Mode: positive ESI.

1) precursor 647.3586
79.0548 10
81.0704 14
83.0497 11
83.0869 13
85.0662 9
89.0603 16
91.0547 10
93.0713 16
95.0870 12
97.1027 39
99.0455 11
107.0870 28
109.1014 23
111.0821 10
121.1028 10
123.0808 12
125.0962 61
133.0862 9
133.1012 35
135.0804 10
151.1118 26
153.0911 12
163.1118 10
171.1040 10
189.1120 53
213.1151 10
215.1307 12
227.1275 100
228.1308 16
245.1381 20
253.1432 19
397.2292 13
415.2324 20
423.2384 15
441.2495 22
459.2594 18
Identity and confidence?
By mass alone: 151.1118 C10H15O+, 133.1012 C10H13+, 133.0862 C6H13O3+, 125.0962 C8H13O+, 123.0808 C8H11O+, 109.1014 C8H13+, 91.0547 C7H7+, 89.0603 C4H9O2+, 83.0497 C5H7O+, 81.0704 C6H9+, 79.0548 C6H7+. Often a marker: 89.0603 (polyethylene glycol unit); isomers are possible. It comes off at 285 s.

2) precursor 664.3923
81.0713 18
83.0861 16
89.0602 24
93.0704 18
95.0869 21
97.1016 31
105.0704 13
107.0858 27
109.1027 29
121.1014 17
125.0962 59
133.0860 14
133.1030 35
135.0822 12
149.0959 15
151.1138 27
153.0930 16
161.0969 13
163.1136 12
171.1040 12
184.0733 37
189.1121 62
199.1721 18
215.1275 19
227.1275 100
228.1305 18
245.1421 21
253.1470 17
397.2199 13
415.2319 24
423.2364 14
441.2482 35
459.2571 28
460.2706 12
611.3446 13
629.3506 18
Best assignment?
By mass alone: 133.0860 C6H13O3+, 125.0962 C8H13O+, 121.1014 C9H13+, 107.0858 C8H11+, 105.0704 C8H9+, 97.1016 C7H13+, 93.0704 C7H9+, 89.0602 C4H9O2+, 83.0861 C6H11+. Often a marker: 89.0602 (polyethylene glycol unit); isomers are possible. It comes off at 286 s.

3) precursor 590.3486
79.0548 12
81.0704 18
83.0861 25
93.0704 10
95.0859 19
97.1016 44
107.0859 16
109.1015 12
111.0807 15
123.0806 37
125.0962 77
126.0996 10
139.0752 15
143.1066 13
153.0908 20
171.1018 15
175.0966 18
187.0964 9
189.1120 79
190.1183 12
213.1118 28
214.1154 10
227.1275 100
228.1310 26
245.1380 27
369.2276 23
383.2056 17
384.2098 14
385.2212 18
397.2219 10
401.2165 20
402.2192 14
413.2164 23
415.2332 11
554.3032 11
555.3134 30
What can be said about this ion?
Losses from the precursor: H2O + NH3 to 555.3134. By mass alone: 171.1018 C9H15O3+, 125.0962 C8H13O+, 123.0806 C8H11O+, 111.0807 C7H11O+, 109.1015 C8H13+, 107.0859 C8H11+, 97.1016 C7H13+, 95.0859 C7H11+, 93.0704 C7H9+, 83.0861 C6H11+, 81.0704 C6H9+, 79.0548 C6H7+. It comes off at 283 s.

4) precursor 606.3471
83.0860 23 C6H11+
97.1015 28 C7H13+
107.0858 9 C8H11+
111.0806 13 C7H11O+
125.0961 48 C8H13O+
126.0995 5
135.0803 4 C9H11O+
139.0752 10 C8H11O2+
153.0908 16 C9H13O2+
157.0858 11 C8H13O3+
171.1013 12 C9H15O3+
175.0963 24 C8H15O4+
189.1119 56 C9H17O4+
190.1152 6
213.1118 47 C11H17O4+
214.1151 7
227.1275 100 C12H19O4+
228.1309 15
231.1222 6 C11H19O5+
245.1377 14 C12H21O5+
365.1950 8
379.2103 4
383.2057 38 C20H31O7+
384.2092 10
397.2215 22 C21H33O7+
398.2248 6
401.2163 52 C20H33O8+
402.2196 14
415.2319 25 C21H35O8+
416.2354 7
535.2889 9 C29H43O9+
553.2991 22 C29H45O10+
554.3032 9
571.3100 21 C29H47O11+
572.3135 8
What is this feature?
Ion formula probably C29H52NO12+. It comes off at 285 s.

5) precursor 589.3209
79.0548 5 C6H7+
81.0704 6 C6H9+
83.0861 32 C6H11+
93.0703 5 C7H9+
97.1016 39 C7H13+
107.0858 13 C8H11+
111.0807 16 C7H11O+
125.0962 62 C8H13O+
126.0996 5
135.0804 6 C9H11O+
139.0753 13 C8H11O2+
153.0909 20 C9H13O2+
157.0858 12 C8H13O3+
171.1013 12 C9H15O3+
175.0964 26 C8H15O4+
189.1120 61 C9H17O4+
190.1154 6
213.1119 43 C11H17O4+
214.1152 6
227.1275 100 C12H19O4+
228.1309 15
245.1377 18 C12H21O5+
365.1954 8 C20H29O6+
383.2059 37 C20H31O7+
384.2093 9
397.2216 20 C21H33O7+
398.2249 6
401.2164 42 C20H33O8+
402.2198 12
415.2320 21 C21H35O8+
416.2357 6
535.2892 11 C29H43O9+
553.2996 19 C29H45O10+
554.3032 8
571.3105 16 C29H47O11+
572.3130 6
What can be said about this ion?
Ion formula probably C29H49O12+. It comes off at 286 s.

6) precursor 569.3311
79.0549 3 C6H7+
81.0704 3 C6H9+
83.0496 2 C5H7O+
83.0861 3 C6H11+
89.0601 2 C4H9O2+
93.0703 3 C7H9+
95.0496 2 C6H7O+
95.0870 3
97.0652 2 C6H9O+
97.1015 7 C7H13+
99.0455 2
101.0611 2
107.0859 6 C8H11+
109.0651 2 C7H9O+
109.1014 3 C8H13+
111.0809 2 C7H11O+
121.1027 2
123.0805 2 C8H11O+
125.0961 13 C8H13O+
133.1013 2 C10H13+
135.0803 2 C9H11O+
143.1065 4 C8H15O2+
149.0979 2
153.0906 2 C9H13O2+
181.1220 4 C11H17O2+
183.0997 7 C8H16NaO3+
189.1146 4
211.0939 7 C9H16NaO4+
227.1273 7 C12H19O4+
359.2428 2 C19H35O6+
381.2245 14 C19H34NaO6+
382.2275 4
387.2377 2 C20H35O7+
409.2190 19 C20H34NaO7+
410.2222 5
569.3294 100 C28H50NaO10+ precursor
What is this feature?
Ion formula probably C28H50NaO10+. It comes off at 283 s.

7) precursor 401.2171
81.0704 7 C6H9+
83.0496 6 C5H7O+
83.0861 19 C6H11+
85.0401 5
93.0702 6 C7H9+
95.0860 8 C7H11+
97.1016 13 C7H13+
99.0445 6 C5H7O2+
101.0601 23 C5H9O2+
107.0859 9 C8H11+
109.1014 4 C8H13+
111.0443 36 C6H7O2+
111.0808 11 C7H11O+
119.0860 4 C9H11+
121.1013 4 C9H13+
125.0962 18 C8H13O+
129.0547 42 C6H9O3+
147.0651 27 C6H11O4+
149.0956 4 C10H13O+
175.0961 11 C8H15O4+
183.1015 19 C10H15O3+
189.1122 12 C9H17O4+
201.1120 59 C10H17O4+
202.1155 7
213.1113 8
226.2162 19
227.1275 8 C12H19O4+
255.1583 4 C14H23O4+
259.1576 4
270.2425 100
339.1145 11
340.3202 5
401.2230 29
What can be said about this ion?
Ion formula C20H33O8+; adduct and structure open. (p = 0.91). It comes off at 286 s.

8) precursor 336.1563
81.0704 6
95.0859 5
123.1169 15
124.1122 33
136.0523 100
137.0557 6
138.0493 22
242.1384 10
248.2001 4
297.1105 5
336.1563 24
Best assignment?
By mass alone: 124.1122 C8H14N+, 123.1169 C9H15+, 81.0704 C6H9+. It comes off at 285 s.

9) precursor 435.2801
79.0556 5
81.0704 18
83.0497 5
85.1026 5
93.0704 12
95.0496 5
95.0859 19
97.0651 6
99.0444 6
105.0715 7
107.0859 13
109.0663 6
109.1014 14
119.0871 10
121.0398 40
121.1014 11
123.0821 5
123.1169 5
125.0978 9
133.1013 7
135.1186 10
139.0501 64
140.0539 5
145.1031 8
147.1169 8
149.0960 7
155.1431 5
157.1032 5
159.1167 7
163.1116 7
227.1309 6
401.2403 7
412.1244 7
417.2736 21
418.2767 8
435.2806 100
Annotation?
By mass alone: 159.1167 C12H15+, 155.1431 C10H19O+, 147.1169 C11H15+, 139.0501 C6H7N2O2+, 133.1013 C10H13+, 123.1169 C9H15+, 121.1014 C9H13+, 109.1014 C8H13+, 107.0859 C8H11+, 99.0444 C5H7O2+, 97.0651 C6H9O+, 95.0859 C7H11+, 95.0496 C6H7O+, 93.0704 C7H9+, 83.0497 C5H7O+, 81.0704 C6H9+. It comes off at 286 s.

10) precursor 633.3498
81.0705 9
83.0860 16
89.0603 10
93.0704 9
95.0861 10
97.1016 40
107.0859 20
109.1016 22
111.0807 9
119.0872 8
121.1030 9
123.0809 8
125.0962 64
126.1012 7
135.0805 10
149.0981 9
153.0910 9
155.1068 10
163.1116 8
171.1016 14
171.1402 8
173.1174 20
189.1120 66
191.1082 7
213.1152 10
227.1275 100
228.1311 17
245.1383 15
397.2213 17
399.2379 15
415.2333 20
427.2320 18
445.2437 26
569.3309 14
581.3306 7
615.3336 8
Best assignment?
By mass alone: 173.1174 C9H17O3+, 155.1068 C9H15O2+, 135.0805 C9H11O+, 125.0962 C8H13O+, 123.0809 C8H11O+, 111.0807 C7H11O+, 109.1016 C8H13+, 107.0859 C8H11+, 97.1016 C7H13+, 95.0861 C7H11+, 93.0704 C7H9+, 89.0603 C4H9O2+, 83.0860 C6H11+, 81.0705 C6H9+. Ranked ion formulas (unconfirmed): C31H53O13+ 0.25. It comes off at 281 s.

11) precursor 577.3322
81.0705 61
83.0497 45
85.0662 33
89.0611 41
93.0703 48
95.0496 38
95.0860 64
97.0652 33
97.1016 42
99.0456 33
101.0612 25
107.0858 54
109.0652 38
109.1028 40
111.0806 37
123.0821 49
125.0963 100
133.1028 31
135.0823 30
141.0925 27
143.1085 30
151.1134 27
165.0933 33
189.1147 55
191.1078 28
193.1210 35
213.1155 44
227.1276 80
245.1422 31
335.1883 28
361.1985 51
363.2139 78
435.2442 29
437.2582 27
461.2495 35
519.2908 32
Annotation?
Ion formula probably C30H50NaO9+. The call may need more than this one scan. It comes off at 284 s.

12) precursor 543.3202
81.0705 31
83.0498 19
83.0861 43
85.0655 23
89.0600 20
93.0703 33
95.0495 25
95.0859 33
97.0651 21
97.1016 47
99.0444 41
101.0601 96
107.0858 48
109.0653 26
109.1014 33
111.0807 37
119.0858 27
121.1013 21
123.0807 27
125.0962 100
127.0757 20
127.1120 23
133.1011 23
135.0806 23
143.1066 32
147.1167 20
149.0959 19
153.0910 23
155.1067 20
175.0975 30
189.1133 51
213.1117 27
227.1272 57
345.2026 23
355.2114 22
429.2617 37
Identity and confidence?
By mass alone: 155.1067 C9H15O2+, 147.1167 C11H15+, 135.0806 C9H11O+, 133.1011 C10H13+, 127.1120 C8H15O+, 127.0757 C7H11O2+, 125.0962 C8H13O+, 123.0807 C8H11O+, 121.1013 C9H13+, 119.0858 C9H11+, 111.0807 C7H11O+, 109.1014 C8H13+, 109.0653 C7H9O+, 107.0858 C8H11+, 101.0601 C5H9O2+, 99.0444 C5H7O2+, 97.1016 C7H13+, 97.0651 C6H9O+, 95.0859 C7H11+, 95.0495 C6H7O+, 93.0703 C7H9+, 89.0600 C4H9O2+, 85.0655 C5H9O+, 83.0861 C6H11+, 83.0498 C5H7O+, 81.0705 C6H9+. Often a marker: 89.0600 (polyethylene glycol unit); isomers are possible. Ranked ion formulas (unconfirmed): C27H48N2O7P+ 0.10. It comes off at 281 s.

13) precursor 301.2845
240.2319 100 C15H30NO+
241.2352 21
301.2845 14 C17H37N2O2+ precursor
Which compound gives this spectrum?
[M+H]+ of C17H36N2O2; probably lauramidopropyl dimethylamine oxide, CCCCCCCCCCCC(=O)NCCC[N+](C)(C)[O-] or a near isomer. (p = 0.76). It comes off at 282 s.
Candidates for C17H36N2O2 [M+H]+, with the chance of each: lauramidopropyl dimethylamine oxide, CCCCCCCCCCCC(=O)NCCC[N+](C)(C)[O-] 0.76; none of these 0.24

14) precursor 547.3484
79.0548 13 C6H7+
81.0704 9 C6H9+
83.0860 18 C6H11+
97.1016 64 C7H13+
98.1049 5
107.0858 22 C8H11+
125.0962 100 C8H13O+
126.0995 10
135.0803 5 C9H11O+
143.1066 22 C8H15O2+
153.0909 13 C9H13O2+
171.1015 9 C9H15O3+
189.1120 81 C9H17O4+
190.1152 9
199.1328 9 C11H19O3+
217.1432 19 C11H21O4+
227.1274 25 C12H19O4+
245.1381 21 C12H21O5+
267.1950 5 C16H27O3+
285.2061 4 C16H29O4+
359.2424 25 C19H35O6+
360.2459 7
369.2267 29 C20H33O6+
370.2301 7
387.2373 57 C20H35O7+
388.2407 16
511.3264 12 C28H47O8+
512.3309 5
529.3372 17 C28H49O9+
530.3399 7
547.3557 25
Which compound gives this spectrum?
Ion C28H51O10+, likely [M+H]+ of C28H50O10; structure open. (p = 0.85). It comes off at 283 s.

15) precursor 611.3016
81.0703 1 C6H9+
83.0861 2 C6H11+
93.0703 1 C7H9+
95.0858 1 C7H11+
97.1016 3 C7H13+
99.0443 1 C5H7O2+
107.0858 2 C8H11+
109.1013 1 C8H13+
111.0807 2 C7H11O+
123.0808 1 C8H11O+
125.0962 6 C8H13O+
157.0862 1 C8H13O3+
171.1010 1 C9H15O3+
175.0967 2 C8H15O4+
189.1122 3 C9H17O4+
197.0783 7 C8H14NaO4+
211.0939 15 C9H16NaO4+
212.0976 2
213.1123 3 C11H17O4+
227.1274 7 C12H19O4+
228.1307 1
249.1091 1 C12H18NaO4+
423.1977 20 C20H32NaO8+
424.2008 5
437.2140 10 C21H34NaO8+
438.2174 3
611.3024 100 C29H48NaO12+ precursor
Best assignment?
Ion formula probably C29H48NaO12+. It comes off at 286 s.

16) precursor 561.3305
79.0556 18
81.0704 24 C6H9+
83.0496 25 C5H7O+
83.0861 41 C6H11+
89.0602 20 C4H9O2+
93.0705 25 C7H9+
95.0495 20 C6H7O+
95.0859 37 C7H11+
97.1016 48 C7H13+
99.0446 17 C5H7O2+
107.0859 38 C8H11+
109.0650 21 C7H9O+
109.1015 28 C8H13+
111.0808 33 C7H11O+
123.0804 22 C8H11O+
125.0962 82 C8H13O+
135.0804 16 C9H11O+
143.1068 19 C8H15O2+
175.0966 36 C8H15O4+
189.1120 74 C9H17O4+
193.1214 16
213.1118 52 C11H17O4+
227.1274 100 C12H19O4+
245.1373 22
345.2034 18
355.2149 17
357.1898 24 C18H29O7+
373.2227 19 C19H33O7+
401.2275 22
403.2466 16
445.2571 30 C26H37O6+
447.2793 27
503.2973 17
505.3133 17
525.3087 27 C28H45O9+
543.3228 23
Best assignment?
Ion formula probably C28H49O11+. It comes off at 283 s.

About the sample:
Source: Homo sapiens
Acquired on: Q Exactive
Preparation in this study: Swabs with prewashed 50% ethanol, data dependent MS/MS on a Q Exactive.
Extract: 50% ethanol swab
Material: skin or object surface swab
Study: MS Group 4 Person 4.1 through 4.4
MassIVE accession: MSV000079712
